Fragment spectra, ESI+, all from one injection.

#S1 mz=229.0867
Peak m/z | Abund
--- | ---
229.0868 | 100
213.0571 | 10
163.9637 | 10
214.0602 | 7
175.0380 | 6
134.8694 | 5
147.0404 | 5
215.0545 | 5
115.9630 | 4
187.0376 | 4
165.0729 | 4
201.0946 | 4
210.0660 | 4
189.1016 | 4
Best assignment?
Ion formula probably C14H13O3+. RT 11.7 min.

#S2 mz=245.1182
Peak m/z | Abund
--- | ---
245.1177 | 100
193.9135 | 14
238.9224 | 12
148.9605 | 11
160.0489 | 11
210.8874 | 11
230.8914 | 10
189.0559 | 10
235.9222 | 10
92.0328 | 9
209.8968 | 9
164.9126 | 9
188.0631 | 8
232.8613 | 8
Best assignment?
Ion formula probably C15H17O3+. A better scan would help confirm this. RT 11.8 min.

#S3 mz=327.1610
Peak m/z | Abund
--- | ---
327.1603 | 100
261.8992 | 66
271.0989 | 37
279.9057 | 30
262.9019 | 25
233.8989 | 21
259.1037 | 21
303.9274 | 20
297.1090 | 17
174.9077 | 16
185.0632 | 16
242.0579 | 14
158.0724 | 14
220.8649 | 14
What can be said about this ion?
Composition C20H23O4+; not identified further. A better scan would help confirm this. Much of the strong signal is not assigned to this ion. RT 11.8 min.

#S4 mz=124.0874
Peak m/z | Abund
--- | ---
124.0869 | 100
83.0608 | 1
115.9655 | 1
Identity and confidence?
Ion formula probably C6H10N3+. RT 11.8 min.
Fragment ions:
- 83.0608 = C4H7N2+ loss of C2H3N
- 124.0869 = C6H10N3+ (precursor)

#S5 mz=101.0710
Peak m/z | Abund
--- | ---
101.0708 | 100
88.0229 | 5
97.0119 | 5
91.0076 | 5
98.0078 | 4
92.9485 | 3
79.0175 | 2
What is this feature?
Ion formula probably C4H9N2O+. A better scan would help confirm this. RT 11.9 min.

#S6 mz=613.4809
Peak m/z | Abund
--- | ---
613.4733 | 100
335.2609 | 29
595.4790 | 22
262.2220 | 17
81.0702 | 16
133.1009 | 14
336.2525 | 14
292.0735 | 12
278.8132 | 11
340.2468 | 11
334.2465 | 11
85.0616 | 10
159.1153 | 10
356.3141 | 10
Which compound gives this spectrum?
Small ions: 133.1009 C10H13+, 81.0702 C6H9+. Formula: undetermined. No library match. RT 12.1 min.

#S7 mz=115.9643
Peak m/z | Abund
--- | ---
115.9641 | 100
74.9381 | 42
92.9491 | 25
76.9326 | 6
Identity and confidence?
Likely inorganic or metal-containing ion. A better scan would help confirm this. RT 12.1 min.

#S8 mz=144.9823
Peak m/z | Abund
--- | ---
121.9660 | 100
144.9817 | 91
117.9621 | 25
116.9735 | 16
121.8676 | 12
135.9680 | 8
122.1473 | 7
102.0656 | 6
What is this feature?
Likely inorganic or metal-containing ion. RT 12.2 min.

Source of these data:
Organism: Citrus sinensis
MS platform: maXis 4G
Preparation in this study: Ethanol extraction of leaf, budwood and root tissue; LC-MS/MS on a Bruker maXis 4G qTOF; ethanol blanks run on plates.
Disease rating: 3
Extract: ethanol
Genotype: rootstock Swingle
Material: Budwood
Strain: Valencia scion
Setting: orchard grove
Project: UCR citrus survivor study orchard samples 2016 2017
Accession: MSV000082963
